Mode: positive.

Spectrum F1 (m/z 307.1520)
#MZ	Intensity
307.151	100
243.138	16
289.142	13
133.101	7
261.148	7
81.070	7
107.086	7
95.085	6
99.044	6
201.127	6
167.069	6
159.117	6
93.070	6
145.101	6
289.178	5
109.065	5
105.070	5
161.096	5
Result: Ion formula probably C15H24NaO5+. Confidence 0.86. Retention time: 2.1 min.
Assigned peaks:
  81.070: C6H9+
  93.070: C7H9+
  95.085: C7H11+
  99.044: C5H7O2+
  105.070: C8H9+
  107.086: C8H11+
  109.065: C7H9O+ (C8H15NaO4 lost)
  161.096: C11H13O+ (C4H11NaO4 lost)
  167.069: C7H12NaO3+ (C8H12O2 lost)
  201.127: C14H17O+ (CH7NaO4 lost)
  289.142: C15H22NaO4+ (H2O lost)
  307.151: C15H24NaO5+ (precursor)

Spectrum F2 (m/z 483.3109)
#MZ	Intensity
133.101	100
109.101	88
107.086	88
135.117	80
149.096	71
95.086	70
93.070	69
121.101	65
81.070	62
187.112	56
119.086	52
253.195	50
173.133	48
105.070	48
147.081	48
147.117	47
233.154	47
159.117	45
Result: Ion formula probably C30H43O5+. The call may need more than this one scan. Confidence 0.53. Retention time: 4.3 min.
Assigned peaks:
  81.070: C6H9+
  93.070: C7H9+
  95.086: C7H11+
  105.070: C8H9+
  107.086: C8H11+
  109.101: C8H13+
  119.086: C9H11+
  147.081: C10H11O+
  149.096: C10H13O+
  187.112: C13H15O+
  233.154: C15H21O2+
  253.195: C19H25+

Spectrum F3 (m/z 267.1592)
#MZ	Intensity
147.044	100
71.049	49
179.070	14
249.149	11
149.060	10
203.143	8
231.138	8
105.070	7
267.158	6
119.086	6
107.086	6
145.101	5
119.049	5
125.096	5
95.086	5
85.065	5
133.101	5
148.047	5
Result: Ion C15H23O4+, likely [M+H]+ of C15H22O4; structure open. Some main peaks are unassigned, so the spectrum may be mixed. Retention time: 2.6 min.

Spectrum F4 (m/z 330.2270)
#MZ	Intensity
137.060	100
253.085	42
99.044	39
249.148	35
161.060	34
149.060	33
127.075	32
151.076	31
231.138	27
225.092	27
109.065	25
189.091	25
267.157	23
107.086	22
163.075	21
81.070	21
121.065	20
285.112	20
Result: Ion formula probably C17H32NO5+. Confidence 0.70. Retention time: 2.1 min.
Assigned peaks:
  81.070: C6H9+
  99.044: C5H7O2+
  107.086: C8H11+
  109.065: C7H9O+
  121.065: C8H9O+
  127.075: C7H11O2+
  137.060: C8H9O2+ (C9H23NO3 lost)
  149.060: C9H9O2+ (C8H23NO3 lost)
  151.076: C9H11O2+ (C8H21NO3 lost)
  161.060: C10H9O2+ (C7H23NO3 lost)
  163.075: C10H11O2+ (C7H21NO3 lost)
  231.138: C15H19O2+ (C2H13NO3 lost)
  249.148: C15H21O3+ (C2H11NO2 lost)

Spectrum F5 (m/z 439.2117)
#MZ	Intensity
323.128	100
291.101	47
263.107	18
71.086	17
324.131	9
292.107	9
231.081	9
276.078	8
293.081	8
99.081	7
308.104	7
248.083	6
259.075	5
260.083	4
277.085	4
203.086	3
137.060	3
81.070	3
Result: Ion C26H31O6+, likely [M+H]+ of C26H30O6; structure open. Confidence 0.75. Retention time: 3.6 min.
Assigned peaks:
  71.086: C5H11+
  99.081: C6H11O+
  231.081: C17H11O+
  263.107: C18H15O2+ (C8H16O4 lost)
  291.101: C19H15O3+ (C7H16O3 lost)
  293.081: C18H13O4+ (C8H18O2 lost)
  323.128: C20H19O4+ (C6H12O2 lost)

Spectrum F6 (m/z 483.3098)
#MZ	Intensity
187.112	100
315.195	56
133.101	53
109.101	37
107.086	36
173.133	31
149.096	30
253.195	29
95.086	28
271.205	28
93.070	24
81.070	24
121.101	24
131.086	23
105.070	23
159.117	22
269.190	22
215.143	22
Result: Tentative formulas, best first: C30H43O5+ 0.81. Under C30H43O5+: peaks explained: 315.195 C20H27O3+, 271.205 C19H27O+, 269.190 C19H25O+, 253.195 C19H25+, 215.143 C15H19O+, 187.112 C13H15O+, 149.096 C10H13O+, 109.101 C8H13+, 107.086 C8H11+, 105.070 C8H9+, 95.086 C7H11+, 93.070 C7H9+, 81.070 C6H9+. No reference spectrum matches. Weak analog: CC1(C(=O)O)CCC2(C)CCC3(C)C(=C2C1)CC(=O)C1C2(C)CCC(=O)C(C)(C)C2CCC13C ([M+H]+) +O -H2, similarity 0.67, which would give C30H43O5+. Retention time: 4.8 min.

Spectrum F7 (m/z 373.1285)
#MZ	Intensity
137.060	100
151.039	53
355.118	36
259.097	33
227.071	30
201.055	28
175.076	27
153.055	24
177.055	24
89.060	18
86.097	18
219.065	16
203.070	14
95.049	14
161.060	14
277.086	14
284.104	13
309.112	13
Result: Mass differences fit H2O to 355.118, CH2O2 + H2O to 309.112, C6H10O4 to 227.071. Low-mass fragments fit 153.055 C8H9O3+, 95.049 C6H7O+, 89.060 C4H9O2+, 86.097 C5H12N+. No confident formula. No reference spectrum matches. Retention time: 2.3 min.

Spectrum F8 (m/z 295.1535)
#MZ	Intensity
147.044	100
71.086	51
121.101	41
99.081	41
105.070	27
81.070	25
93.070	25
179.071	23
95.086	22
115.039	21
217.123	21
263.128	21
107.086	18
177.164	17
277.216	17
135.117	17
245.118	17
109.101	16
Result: Ion formula probably C16H23O5+. Confidence 0.61. Retention time: 3.5 min.
Assigned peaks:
  71.086: C5H11+
  81.070: C6H9+
  93.070: C7H9+
  95.086: C7H11+
  99.081: C6H11O+ (C10H12O4 lost)
  105.070: C8H9+ (C8H14O5 lost)
  107.086: C8H11+ (C8H12O5 lost)
  109.101: C8H13+ (C8H10O5 lost)
  115.039: C5H7O3+ (C11H16O2 lost)
  147.044: C9H7O2+ (C7H16O3 lost)
  177.164: C13H21+ (C3H2O5 lost)
  179.071: C10H11O3+ (C6H12O2 lost)
  217.123: C14H17O2+ (C2H6O3 lost)
  245.118: C15H17O3+ (CH6O2 lost)
  263.128: C15H19O4+ (CH4O lost)

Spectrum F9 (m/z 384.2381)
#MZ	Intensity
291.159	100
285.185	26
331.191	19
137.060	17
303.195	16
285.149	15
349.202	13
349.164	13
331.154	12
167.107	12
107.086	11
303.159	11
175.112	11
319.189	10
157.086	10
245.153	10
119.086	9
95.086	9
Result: [M+NH4]+ of C20H30O6; best candidate, uncertain: CC1CCC2(C)C(CC(O)C(O)C23CO3)C1(C)CCC1=CC(O)OC1=O. Confidence 0.69. Retention time: 2.5 min.
Candidates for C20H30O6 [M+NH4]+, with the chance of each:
  CC1CCC2(C)C(CC(O)C(O)C23CO3)C1(C)CCC1=CC(O)OC1=O (69%)
  other (31%)
Assigned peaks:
  95.086: C7H11+
  107.086: C8H11+
  119.086: C9H11+
  137.060: C8H9O2+
  157.086: C8H13O3+
  167.107: C10H15O2+
  175.112: C12H15O+
  285.149: C18H21O3+ (C2H13NO3 lost)
  285.185: C19H25O2+ (CH9NO4 lost)
  291.159: C17H23O4+ (C3H11NO2 lost)
  303.159: C18H23O4+ (C2H11NO2 lost)
  303.195: C19H27O3+ (CH7NO3 lost)
  319.189: C19H27O4+ (CH7NO2 lost)
  331.191: C20H27O4+ (2 H2O + NH3 lost)
  349.202: C20H29O5+ (H2O + NH3 lost)

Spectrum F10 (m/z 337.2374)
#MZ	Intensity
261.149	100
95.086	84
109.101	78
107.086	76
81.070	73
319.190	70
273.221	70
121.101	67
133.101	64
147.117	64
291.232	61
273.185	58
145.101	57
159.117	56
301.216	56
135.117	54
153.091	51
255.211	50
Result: Ion C20H33O4+, likely [M+H]+ of C20H32O4; structure open. Confidence 0.72. Retention time: 3.4 min.
Candidates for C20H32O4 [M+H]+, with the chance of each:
  C=C1CCC2C(C)(C(=O)O)CCCC2(C)C1CCC(=CCO)CO (8%)
  14,15-Dihydroxy-8(17),13(16)-labdadien-19-oic acid, C=C(CCC1C(=C)CCC2C(C)(C(=O)O)CCCC12C)C(O)CO (4%)
  Dihydroagathic acid, C=C1CCC2C(C)(C(=O)O)CCCC2(C)C1CCC(C)CC(=O)O (4%)
  other (84%)
Assigned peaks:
  81.070: C6H9+
  95.086: C7H11+
  107.086: C8H11+
  109.101: C8H13+
  153.091: C9H13O2+ (C11H20O2 lost)
  255.211: C19H27+ (CH6O4 lost)
  273.185: C18H25O2+ (C2H8O2 lost)
  273.221: C19H29O+ (CH2O2 + H2O lost)
  291.232: C19H31O2+ (CH2O2 lost)
  301.216: C20H29O2+ (2 H2O lost)

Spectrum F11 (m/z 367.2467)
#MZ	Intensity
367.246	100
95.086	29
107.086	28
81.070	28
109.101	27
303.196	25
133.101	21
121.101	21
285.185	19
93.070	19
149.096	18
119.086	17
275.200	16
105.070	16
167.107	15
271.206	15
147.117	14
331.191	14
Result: Ion C21H35O5+, likely [M+H]+ of C21H34O5; structure open. Confidence 0.84. Retention time: 3.8 min.
Assigned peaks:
  81.070: C6H9+
  93.070: C7H9+
  95.086: C7H11+
  105.070: C8H9+
  107.086: C8H11+
  109.101: C8H13+
  119.086: C9H11+
  149.096: C10H13O+
  167.107: C10H15O2+
  271.206: C19H27O+ (C2H8O4 lost)
  275.200: C18H27O2+ (C3H8O3 lost)
  285.185: C19H25O2+ (C2H10O3 lost)
  303.196: C19H27O3+ (C2H8O2 lost)
  367.246: C21H35O5+ (precursor)

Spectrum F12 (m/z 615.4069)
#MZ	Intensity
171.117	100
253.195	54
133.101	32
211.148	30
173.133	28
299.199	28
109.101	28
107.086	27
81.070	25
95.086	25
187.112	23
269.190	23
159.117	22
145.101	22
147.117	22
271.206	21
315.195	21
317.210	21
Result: Low-mass fragments fit 171.117 C13H15+, 109.101 C8H13+, 107.086 C8H11+, 95.086 C7H11+, 81.070 C6H9+. Tentative formulas, best first: C40H55O5+ 0.12; C33H59O10+ 0.10. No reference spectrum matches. Retention time: 4.7 min.

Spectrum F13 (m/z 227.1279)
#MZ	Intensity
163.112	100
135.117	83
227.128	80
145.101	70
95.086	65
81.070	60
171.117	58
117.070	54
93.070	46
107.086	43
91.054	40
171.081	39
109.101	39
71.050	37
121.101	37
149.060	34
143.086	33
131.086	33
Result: The ion is C12H19O4+. A better scan would help confirm this. Confidence 0.98. Retention time: 3.4 min.
Assigned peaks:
  71.050: C4H7O+ (C8H12O3 lost)
  81.070: C6H9+ (C6H10O4 lost)
  91.054: C7H7+ (C5H12O4 lost)
  93.070: C7H9+ (C5H10O4 lost)
  95.086: C7H11+ (C5H8O4 lost)
  107.086: C8H11+ (C4H8O4 lost)
  109.101: C8H13+ (C4H6O4 lost)
  117.070: C9H9+ (C3H10O4 lost)
  143.086: C11H11+ (CH8O4 lost)
  149.060: C9H9O2+ (C3H10O2 lost)
  163.112: C11H15O+ (CH2O2 + H2O lost)
  227.128: C12H19O4+ (precursor)

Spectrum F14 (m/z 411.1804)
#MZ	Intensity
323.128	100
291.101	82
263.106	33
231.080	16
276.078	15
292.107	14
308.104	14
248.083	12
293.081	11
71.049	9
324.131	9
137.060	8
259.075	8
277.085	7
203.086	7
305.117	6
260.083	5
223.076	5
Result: Ion C24H27O6+, likely [M+H]+ of C24H26O6; structure open. Confidence 0.76. Retention time: 4.0 min.
Assigned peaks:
  71.049: C4H7O+
  137.060: C8H9O2+
  203.086: C16H11+
  223.076: C15H11O2+ (C9H16O4 lost)
  231.080: C17H11O+ (C7H16O5 lost)
  248.083: C17H12O2+•
  263.106: C18H15O2+ (C6H12O4 lost)
  276.078: C18H12O3+•
  277.085: C18H13O3+ (C6H14O3 lost)
  291.101: C19H15O3+ (C5H12O3 lost)
  293.081: C18H13O4+ (C6H14O2 lost)
  305.117: C20H17O3+ (C4H10O3 lost)
  308.104: C19H16O4+•
  323.128: C20H19O4+ (C4H8O2 lost)

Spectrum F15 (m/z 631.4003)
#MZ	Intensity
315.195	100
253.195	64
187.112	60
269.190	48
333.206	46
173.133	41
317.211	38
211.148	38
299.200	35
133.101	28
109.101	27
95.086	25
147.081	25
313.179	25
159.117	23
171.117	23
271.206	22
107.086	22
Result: Low-mass fragments fit 171.117 C13H15+, 109.101 C8H13+, 107.086 C8H11+, 95.086 C7H11+. Tentative formulas, best first: C40H55O6+ 0.45. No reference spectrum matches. Retention time: 4.9 min.

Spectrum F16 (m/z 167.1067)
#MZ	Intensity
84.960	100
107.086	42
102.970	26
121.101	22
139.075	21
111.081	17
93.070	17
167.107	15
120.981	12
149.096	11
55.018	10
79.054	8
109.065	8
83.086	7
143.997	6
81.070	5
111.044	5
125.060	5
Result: Ion C10H15O2+, likely [M+H]+ of C10H14O2; structure open. Retention time: 2.1 min.

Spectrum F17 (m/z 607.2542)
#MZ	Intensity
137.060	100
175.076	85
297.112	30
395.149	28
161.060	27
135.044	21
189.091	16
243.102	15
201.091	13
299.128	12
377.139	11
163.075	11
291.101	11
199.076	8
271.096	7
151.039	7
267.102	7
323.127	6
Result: Ion formula probably C34H39O10+. Confidence 0.76. Retention time: 3.6 min.
Assigned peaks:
  135.044: C8H7O2+
  137.060: C8H9O2+
  151.039: C8H7O3+
  161.060: C10H9O2+
  163.075: C10H11O2+
  175.076: C11H11O2+
  189.091: C12H13O2+
  199.076: C13H11O2+
  201.091: C13H13O2+
  243.102: C15H15O3+
  267.102: C17H15O3+
  271.096: C16H15O4+
  291.101: C19H15O3+
  297.112: C18H17O4+
  299.128: C18H19O4+
  323.127: C20H19O4+
  377.139: C23H21O5+
  395.149: C23H23O6+

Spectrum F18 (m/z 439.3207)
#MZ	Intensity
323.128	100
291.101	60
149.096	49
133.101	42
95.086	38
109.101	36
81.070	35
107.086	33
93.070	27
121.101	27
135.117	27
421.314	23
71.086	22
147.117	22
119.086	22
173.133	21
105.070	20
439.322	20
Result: The ion is C29H43O3+. Confidence 0.99. Retention time: 4.8 min.
Assigned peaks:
  71.086: C5H11+
  81.070: C6H9+
  93.070: C7H9+
  95.086: C7H11+
  105.070: C8H9+
  107.086: C8H11+
  109.101: C8H13+
  119.086: C9H11+
  149.096: C10H13O+
  439.322: C29H43O3+ (precursor)

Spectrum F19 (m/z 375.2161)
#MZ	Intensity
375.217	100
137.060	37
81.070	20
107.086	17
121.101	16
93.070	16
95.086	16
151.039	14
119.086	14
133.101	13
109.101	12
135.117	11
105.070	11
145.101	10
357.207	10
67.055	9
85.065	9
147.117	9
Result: Ion formula probably C20H32NaO5+. Confidence 0.53. Retention time: 3.3 min.
Assigned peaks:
  67.055: C5H7+
  81.070: C6H9+
  85.065: C5H9O+
  93.070: C7H9+
  95.086: C7H11+
  105.070: C8H9+
  107.086: C8H11+
  109.101: C8H13+
  119.086: C9H11+
  137.060: C8H9O2+
  151.039: C8H7O3+
  375.217: C20H32NaO5+ (precursor)

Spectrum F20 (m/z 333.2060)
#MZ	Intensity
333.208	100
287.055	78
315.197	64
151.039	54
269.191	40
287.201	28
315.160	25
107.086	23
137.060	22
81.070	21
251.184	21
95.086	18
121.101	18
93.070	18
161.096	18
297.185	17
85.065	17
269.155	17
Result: The ion is C20H29O4+. Confidence 0.99. Retention time: 2.3 min.
Assigned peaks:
  81.070: C6H9+
  85.065: C5H9O+
  93.070: C7H9+
  95.086: C7H11+
  107.086: C8H11+
  137.060: C8H9O2+ (C12H20O2 lost)
  151.039: C8H7O3+ (C12H22O lost)
  161.096: C11H13O+ (C9H16O3 lost)
  269.155: C18H21O2+ (C2H8O2 lost)
  269.191: C19H25O+ (CH2O2 + H2O lost)
  287.201: C19H27O2+ (CH2O2 lost)
  297.185: C20H25O2+ (2 H2O lost)
  315.197: C20H27O3+ (H2O lost)
  333.208: C20H29O4+ (precursor)

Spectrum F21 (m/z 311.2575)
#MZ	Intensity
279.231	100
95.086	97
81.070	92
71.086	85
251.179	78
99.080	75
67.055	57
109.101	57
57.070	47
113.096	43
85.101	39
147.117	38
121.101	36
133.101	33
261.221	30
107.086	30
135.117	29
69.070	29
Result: Tentatively the lipid FA 18:2;O methyl ester (C19H34O3, [M+H]+). Confidence 0.64. Retention time: 4.5 min.
Assigned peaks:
  57.070: C4H9+
  67.055: C5H7+
  69.070: C5H9+
  71.086: C5H11+
  81.070: C6H9+
  85.101: C6H13+
  95.086: C7H11+
  99.080: C6H11O+
  107.086: C8H11+
  109.101: C8H13+
  113.096: C7H13O+ (C12H22O2 lost)
  261.221: C18H29O+ (CH6O2 lost)
  279.231: C18H31O2+ (CH4O lost)

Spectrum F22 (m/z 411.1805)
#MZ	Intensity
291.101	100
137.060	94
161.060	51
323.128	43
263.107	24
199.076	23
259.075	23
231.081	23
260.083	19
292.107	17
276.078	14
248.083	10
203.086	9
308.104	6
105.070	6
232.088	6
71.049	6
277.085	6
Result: Ion C24H27O6+, likely [M+H]+ of C24H26O6; structure open. Confidence 0.74. Retention time: 3.4 min.
Assigned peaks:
  71.049: C4H7O+
  105.070: C8H9+
  137.060: C8H9O2+
  161.060: C10H9O2+
  199.076: C13H11O2+
  203.086: C16H11+
  231.081: C17H11O+ (C7H16O5 lost)
  248.083: C17H12O2+•
  260.083: C18H12O2+•
  263.107: C18H15O2+ (C6H12O4 lost)
  276.078: C18H12O3+•
  277.085: C18H13O3+ (C6H14O3 lost)
  291.101: C19H15O3+ (C5H12O3 lost)
  323.128: C20H19O4+ (C4H8O2 lost)

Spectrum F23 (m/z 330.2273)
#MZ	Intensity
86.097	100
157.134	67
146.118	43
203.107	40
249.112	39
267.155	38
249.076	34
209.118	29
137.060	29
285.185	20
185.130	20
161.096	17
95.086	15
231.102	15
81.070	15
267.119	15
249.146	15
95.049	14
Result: Ion formula probably C17H32NO5+. Confidence 0.64. Retention time: 2.3 min.
Assigned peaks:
  81.070: C6H9+
  95.049: C6H7O+
  95.086: C7H11+
  137.060: C8H9O2+ (C9H23NO3 lost)
  161.096: C11H13O+ (C6H19NO4 lost)

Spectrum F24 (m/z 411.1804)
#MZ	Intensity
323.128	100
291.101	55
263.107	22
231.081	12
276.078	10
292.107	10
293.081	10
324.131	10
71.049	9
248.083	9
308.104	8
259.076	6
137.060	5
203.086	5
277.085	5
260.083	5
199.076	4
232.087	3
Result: Ion C24H27O6+, likely [M+H]+ of C24H26O6; structure open. Confidence 0.76. Retention time: 3.1 min.
Assigned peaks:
  71.049: C4H7O+
  137.060: C8H9O2+
  199.076: C13H11O2+
  203.086: C16H11+
  231.081: C17H11O+ (C7H16O5 lost)
  263.107: C18H15O2+ (C6H12O4 lost)
  276.078: C18H12O3+•
  277.085: C18H13O3+ (C6H14O3 lost)
  291.101: C19H15O3+ (C5H12O3 lost)
  293.081: C18H13O4+ (C6H14O2 lost)
  323.128: C20H19O4+ (C4H8O2 lost)

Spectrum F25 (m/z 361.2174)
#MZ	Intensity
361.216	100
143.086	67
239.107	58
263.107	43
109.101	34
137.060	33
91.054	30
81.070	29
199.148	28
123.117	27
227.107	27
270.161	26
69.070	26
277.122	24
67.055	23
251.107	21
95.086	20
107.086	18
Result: Low-mass fragments fit 143.086 C11H11+, 109.101 C8H13+, 107.086 C8H11+, 95.086 C7H11+, 91.054 C7H7+, 81.070 C6H9+, 69.070 C5H9+, 67.055 C5H7+. Tentative formulas, best first: C25H29O2+ 0.41. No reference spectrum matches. Retention time: 4.4 min.

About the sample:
Source given for the study: environmental samples
Mass spectrometer: Q Exactive
Preparation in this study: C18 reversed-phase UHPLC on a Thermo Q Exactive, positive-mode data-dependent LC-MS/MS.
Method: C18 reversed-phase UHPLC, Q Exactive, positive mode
Dataset: EMP 500 Metabolomics
Accession: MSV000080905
